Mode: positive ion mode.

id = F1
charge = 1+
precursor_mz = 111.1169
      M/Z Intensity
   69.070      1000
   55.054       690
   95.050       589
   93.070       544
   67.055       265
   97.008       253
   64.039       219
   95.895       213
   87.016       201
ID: Losses from the precursor: C3H6 to 69.070, C4H8 to 55.054. The ion is C8H15+. The spectrum may be mixed. Retention 2.9 min. Collision energy 35.

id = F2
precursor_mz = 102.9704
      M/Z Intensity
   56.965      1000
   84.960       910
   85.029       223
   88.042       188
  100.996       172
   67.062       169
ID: Reads as inorganic or metal-containing ion. (p = 0.80). Retention 2.9 min. Collision energy 35.

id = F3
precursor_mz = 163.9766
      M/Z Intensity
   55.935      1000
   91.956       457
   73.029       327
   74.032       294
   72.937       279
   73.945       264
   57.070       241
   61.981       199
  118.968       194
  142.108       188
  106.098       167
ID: Reads as inorganic or metal-containing ion. (p = 0.80). Retention 2.9 min. Collision energy 35.

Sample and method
Organism: Vibrio cholerae
Mass spectrometer: Thermo Fusion Orbitrap
Method: rp pos
Strain: N16961 background
Material: bacterial cells
Data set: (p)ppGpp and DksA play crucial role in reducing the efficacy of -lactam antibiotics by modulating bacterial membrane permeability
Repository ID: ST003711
